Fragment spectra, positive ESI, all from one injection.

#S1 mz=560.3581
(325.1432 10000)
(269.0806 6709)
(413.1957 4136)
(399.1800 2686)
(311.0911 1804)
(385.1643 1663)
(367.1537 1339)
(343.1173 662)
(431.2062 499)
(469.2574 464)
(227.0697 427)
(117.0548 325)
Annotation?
Likely formula C32H46O7 ([M+NH4]+, ion C32H50NO7+). Some main peaks are unassigned, so the spectrum may be mixed. It comes off at 11.0 min.

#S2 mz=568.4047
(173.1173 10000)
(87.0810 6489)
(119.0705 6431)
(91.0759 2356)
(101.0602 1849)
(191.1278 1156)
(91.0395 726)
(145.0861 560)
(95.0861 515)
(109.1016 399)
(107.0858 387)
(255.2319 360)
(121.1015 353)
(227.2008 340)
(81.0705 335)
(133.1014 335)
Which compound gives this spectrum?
Likely formula C28H54O10 ([M+NH4]+, ion C28H58NO10+). A better scan would help confirm this. It comes off at 11.0 min.
Peaks: 87.0810: C5H11O+; 91.0395: C3H7O3+; 91.0759: C4H11O2+; 95.0861: C7H11+; 101.0602: C5H9O2+; 119.0705: C5H11O3+; 145.0861: C7H13O3+; 173.1173: C9H17O3+; 191.1278: C9H19O4+
Chance of each structure for C28H54O10 [M+NH4]+: CCCCCCCCCCCC(=O)OCCOCCOCCOCCOCCOCCOCCC(=O)OC: 0.06; CCCCCCCCCCCC(=O)OCCOCCOCCOCCOCCOCCOCCOC(C)=O: 0.04; not listed: 0.90

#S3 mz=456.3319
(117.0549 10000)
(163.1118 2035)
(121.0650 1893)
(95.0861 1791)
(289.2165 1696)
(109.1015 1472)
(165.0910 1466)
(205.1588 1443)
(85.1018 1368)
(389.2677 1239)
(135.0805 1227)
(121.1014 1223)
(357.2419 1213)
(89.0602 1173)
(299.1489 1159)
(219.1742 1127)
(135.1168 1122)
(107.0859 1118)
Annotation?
Best ion formula, uncertain: C25H46NO6+. It comes off at 11.0 min.
Peaks: 85.1018: C6H13+; 95.0861: C7H11+; 107.0859: C8H11+; 109.1015: C8H13+; 117.0549: C5H9O3+; 121.0650: C8H9O+; 135.0805: C9H11O+; 135.1168: C10H15+; 163.1118: C11H15O+; 165.0910: C10H13O2+; 205.1588: C14H21O+; 219.1742: C15H23O+; 299.1489: C15H23O6+; 357.2419: C23H33O3+; 389.2677: C24H37O4+

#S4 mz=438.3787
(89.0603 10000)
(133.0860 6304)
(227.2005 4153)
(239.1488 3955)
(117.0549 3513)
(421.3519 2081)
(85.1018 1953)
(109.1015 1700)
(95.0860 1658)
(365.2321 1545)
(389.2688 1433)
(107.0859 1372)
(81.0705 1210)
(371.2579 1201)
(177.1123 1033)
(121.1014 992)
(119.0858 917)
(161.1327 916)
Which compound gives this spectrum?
Likely formula C23H48O6 ([M+NH4]+, ion C23H52NO6+). Class: Organooxygen compounds. It comes off at 11.1 min.
Peaks: 81.0705: C6H9+; 85.1018: C6H13+; 95.0860: C7H11+; 107.0859: C8H11+; 109.1015: C8H13+; 117.0549: C5H9O3+; 119.0858: C9H11+; 161.1327: C12H17+; 227.2005: C14H27O2+; 239.1488: C10H23O6+; 421.3519: C23H49O6+
Chance of each structure for C23H48O6 [M+NH4]+: 2-[2-[2-[2-(2-tridecoxyethoxy)ethoxy]ethoxy]ethoxy]ethanol, CCCCCCCCCCCCCOCCOCCOCCOCCOCCO: 0.30; not listed: 0.70

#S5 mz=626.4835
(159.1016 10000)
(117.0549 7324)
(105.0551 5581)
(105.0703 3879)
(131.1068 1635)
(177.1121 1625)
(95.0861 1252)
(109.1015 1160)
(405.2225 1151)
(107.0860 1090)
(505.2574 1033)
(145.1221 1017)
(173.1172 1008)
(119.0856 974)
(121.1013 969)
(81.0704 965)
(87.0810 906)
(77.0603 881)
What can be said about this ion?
Best ion formula, uncertain: C32H68NO10+. The call may need more than this one scan. It comes off at 11.1 min.
Peaks: 77.0603: C3H9O2+; 81.0704: C6H9+; 87.0810: C5H11O+; 95.0861: C7H11+; 105.0551: C4H9O3+; 105.0703: C8H9+; 107.0860: C8H11+; 109.1015: C8H13+; 117.0549: C5H9O3+; 119.0856: C9H11+; 131.1068: C7H15O2+; 145.1221: C8H17O2+; 159.1016: C8H15O3+; 173.1172: C9H17O3+; 177.1121: C8H17O4+
Chance of each structure: C=COCCOCCOCCOCCOCCOCCOCCOCCOCCOCCCCCCCCCCCC as [M+NH4]+: 0.10; CCCCCCCCCCCCOCCOCCOCCOCCOCCOCCOCCOCCOCCOCCN as [M+H]+: 0.04; not listed: 0.86

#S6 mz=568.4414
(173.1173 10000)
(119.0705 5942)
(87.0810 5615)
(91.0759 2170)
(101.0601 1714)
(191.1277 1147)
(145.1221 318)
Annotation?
By mass alone: 173.1173 C9H17O3+, 119.0705 C5H11O3+, 101.0601 C5H9O2+, 91.0759 C4H11O2+. It comes off at 11.1 min.

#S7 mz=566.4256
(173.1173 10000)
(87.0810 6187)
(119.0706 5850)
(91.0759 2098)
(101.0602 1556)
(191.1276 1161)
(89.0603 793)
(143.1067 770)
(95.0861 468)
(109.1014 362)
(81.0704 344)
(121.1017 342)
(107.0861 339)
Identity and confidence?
By mass alone: 173.1173 C9H17O3+, 143.1067 C8H15O2+, 119.0706 C5H11O3+, 101.0602 C5H9O2+. It comes off at 11.1 min.

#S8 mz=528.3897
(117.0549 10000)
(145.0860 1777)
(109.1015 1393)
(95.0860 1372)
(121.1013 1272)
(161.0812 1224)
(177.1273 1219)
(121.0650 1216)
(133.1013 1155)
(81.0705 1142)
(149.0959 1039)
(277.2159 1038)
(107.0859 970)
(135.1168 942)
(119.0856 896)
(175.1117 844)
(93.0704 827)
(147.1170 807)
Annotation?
Likely formula C29H50O7 ([M+NH4]+, ion C29H54NO7+). It comes off at 11.2 min.
Peaks: 81.0705: C6H9+; 93.0704: C7H9+; 95.0860: C7H11+; 107.0859: C8H11+; 109.1015: C8H13+; 117.0549: C5H9O3+; 119.0856: C9H11+; 121.0650: C8H9O+; 135.1168: C10H15+; 145.0860: C7H13O3+; 147.1170: C11H15+; 149.0959: C10H13O+; 161.0812: C7H13O4+; 175.1117: C12H15O+; 177.1273: C12H17O+; 277.2159: C18H29O2+

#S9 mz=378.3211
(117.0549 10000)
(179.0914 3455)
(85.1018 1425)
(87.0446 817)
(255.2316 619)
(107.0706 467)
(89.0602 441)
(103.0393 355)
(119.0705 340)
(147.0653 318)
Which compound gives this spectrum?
[M+NH4]+ of C20H40O5; a weak lead is methyl 2-[2-(2-tridecoxyethoxy)ethoxy]acetate, CCCCCCCCCCCCCOCCOCCOCC(=O)OC or something close to it. It comes off at 11.2 min.
Peaks: 85.1018: C6H13+; 87.0446: C4H7O2+; 107.0706: C4H11O3+; 117.0549: C5H9O3+; 179.0914: C7H15O5+
Chance of each structure for C20H40O5 [M+NH4]+: methyl 2-[2-(2-tridecoxyethoxy)ethoxy]acetate, CCCCCCCCCCCCCOCCOCCOCC(=O)OC: 0.54; not listed: 0.46

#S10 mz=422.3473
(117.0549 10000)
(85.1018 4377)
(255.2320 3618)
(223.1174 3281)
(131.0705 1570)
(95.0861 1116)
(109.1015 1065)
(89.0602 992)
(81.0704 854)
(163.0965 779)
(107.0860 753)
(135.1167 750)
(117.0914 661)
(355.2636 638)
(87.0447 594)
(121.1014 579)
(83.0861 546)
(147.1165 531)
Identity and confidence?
Likely formula C22H44O6 ([M+NH4]+, ion C22H48NO6+). A better scan would help confirm this. It comes off at 11.2 min.
Peaks: 81.0704: C6H9+; 83.0861: C6H11+; 85.1018: C6H13+; 87.0447: C4H7O2+; 95.0861: C7H11+; 107.0860: C8H11+; 109.1015: C8H13+; 117.0549: C5H9O3+; 117.0914: C6H13O2+; 131.0705: C6H11O3+; 135.1167: C10H15+; 147.1165: C11H15+; 163.0965: C7H15O4+; 223.1174: C9H19O6+
Chance of each structure for C22H44O6 [M+NH4]+: methyl 2-[2-[2-(2-tridecoxyethoxy)ethoxy]ethoxy]acetate, CCCCCCCCCCCCCOCCOCCOCCOCC(=O)OC: 0.25; not listed: 0.75

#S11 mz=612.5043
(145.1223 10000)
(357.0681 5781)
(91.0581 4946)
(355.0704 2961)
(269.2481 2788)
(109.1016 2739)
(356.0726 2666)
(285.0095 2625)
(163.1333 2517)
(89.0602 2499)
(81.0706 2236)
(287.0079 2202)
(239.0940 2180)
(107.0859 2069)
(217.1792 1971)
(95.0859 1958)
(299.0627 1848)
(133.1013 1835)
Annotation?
Likely formula C32H66O9 ([M+NH4]+, ion C32H70NO9+). A better scan would help confirm this. It comes off at 11.3 min.
Peaks: 81.0706: C6H9+; 95.0859: C7H11+; 107.0859: C8H11+; 109.1016: C8H13+; 145.1223: C8H17O2+; 163.1333: C8H19O3+; 217.1792: C12H25O3+; 269.2481: C17H33O2+
Chance of each structure for C32H66O9 [M+NH4]+: CCC(O)COC(CC)COC(CC)COC(CC)COC(CC)COC(CC)COC(CC)COC(CC)CO: 0.07; OCCCCOCCCCOCCCCOCCCCOCCCCOCCCCOCCCCOCCCCO: 0.05; not listed: 0.88

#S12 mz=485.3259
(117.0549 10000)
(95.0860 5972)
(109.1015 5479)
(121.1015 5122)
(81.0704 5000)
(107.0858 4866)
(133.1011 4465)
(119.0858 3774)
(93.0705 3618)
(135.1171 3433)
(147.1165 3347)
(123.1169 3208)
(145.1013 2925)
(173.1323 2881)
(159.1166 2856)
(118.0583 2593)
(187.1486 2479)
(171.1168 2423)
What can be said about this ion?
Candidate ion formulas, none certain: C30H45O5+, score 0.86. Assuming C30H45O5+: main product ions: 187.1486 C14H19+, 173.1323 C13H17+, 171.1168 C13H15+, 159.1166 C12H15+, 147.1165 C11H15+, 145.1013 C11H13+, 135.1171 C10H15+, 123.1169 C9H15+, 119.0858 C9H11+, 117.0549 C5H9O3+, 109.1015 C8H13+, 107.0858 C8H11+, 95.0860 C7H11+, 93.0705 C7H9+, 81.0704 C6H9+. It comes off at 11.3 min.

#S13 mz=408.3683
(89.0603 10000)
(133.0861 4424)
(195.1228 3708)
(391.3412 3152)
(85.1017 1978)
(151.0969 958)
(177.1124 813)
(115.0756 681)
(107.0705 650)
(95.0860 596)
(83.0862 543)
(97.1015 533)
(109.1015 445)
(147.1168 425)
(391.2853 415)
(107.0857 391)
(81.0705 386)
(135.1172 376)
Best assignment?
[M+NH4]+ of C22H46O5; a weak lead is 2-[2-[2-(2-tetradecoxyethoxy)ethoxy]ethoxy]ethanol, CCCCCCCCCCCCCCOCCOCCOCCOCCO or something close to it. It comes off at 11.3 min.
Peaks: 83.0862: C6H11+; 85.1017: C6H13+; 95.0860: C7H11+; 97.1015: C7H13+; 107.0705: C4H11O3+; 109.1015: C8H13+; 115.0756: C6H11O2+; 147.1168: C11H15+; 151.0969: C6H15O4+; 195.1228: C8H19O5+; 391.3412: C22H47O5+
Chance of each structure for C22H46O5 [M+NH4]+: 2-[2-[2-(2-tetradecoxyethoxy)ethoxy]ethoxy]ethanol, CCCCCCCCCCCCCCOCCOCCOCCOCCO: 0.66; not listed: 0.34

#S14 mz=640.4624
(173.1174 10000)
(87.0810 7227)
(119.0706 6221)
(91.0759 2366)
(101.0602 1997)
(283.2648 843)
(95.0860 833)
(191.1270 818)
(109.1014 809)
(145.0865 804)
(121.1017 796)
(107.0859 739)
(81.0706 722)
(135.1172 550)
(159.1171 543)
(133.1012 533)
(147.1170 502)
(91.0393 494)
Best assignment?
By mass alone: 173.1174 C9H17O3+, 159.1171 C12H15+, 147.1170 C11H15+, 135.1172 C10H15+, 119.0706 C5H11O3+, 109.1014 C8H13+, 107.0859 C8H11+, 101.0602 C5H9O2+, 95.0860 C7H11+. It comes off at 11.3 min.

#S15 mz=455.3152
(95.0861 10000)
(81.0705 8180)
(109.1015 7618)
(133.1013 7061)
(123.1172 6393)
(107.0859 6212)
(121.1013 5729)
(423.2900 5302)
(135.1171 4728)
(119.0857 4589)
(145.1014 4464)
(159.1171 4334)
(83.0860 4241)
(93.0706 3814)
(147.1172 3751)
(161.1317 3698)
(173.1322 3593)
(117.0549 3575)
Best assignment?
Best ion formula, uncertain: C29H43O4+. It comes off at 11.4 min.
Peaks: 81.0705: C6H9+; 83.0860: C6H11+; 93.0706: C7H9+; 95.0861: C7H11+; 107.0859: C8H11+; 109.1015: C8H13+; 117.0549: C5H9O3+; 119.0857: C9H11+; 123.1172: C9H15+; 135.1171: C10H15+; 145.1014: C11H13+; 147.1172: C11H15+; 159.1171: C12H15+; 161.1317: C12H17+; 173.1322: C13H17+; 423.2900: C28H39O3+
Chance of each structure for C29H46O6 [M+H-2H2O]+: CCC1C(=O)C2C3CCC(C(C)CC(C(=O)OC)C(=O)OC)C3(C)CCC2C2(C)CCC(O)CC12: 0.06; COC(=O)CCC(C)C1CCC2(C)C3CCC4C(C)(C(=O)OC)C(O)CC(O)C45CC35CCC12C: 0.04; not listed: 0.90

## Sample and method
Source given for the study: environmental samples
MS platform: Q Exactive
Study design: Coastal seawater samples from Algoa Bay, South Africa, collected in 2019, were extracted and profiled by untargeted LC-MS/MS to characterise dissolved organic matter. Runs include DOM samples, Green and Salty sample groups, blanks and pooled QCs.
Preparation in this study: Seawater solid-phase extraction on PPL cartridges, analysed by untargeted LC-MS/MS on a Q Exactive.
Material: coastal sea water DOM
Extract: PPL solid-phase extraction
Title: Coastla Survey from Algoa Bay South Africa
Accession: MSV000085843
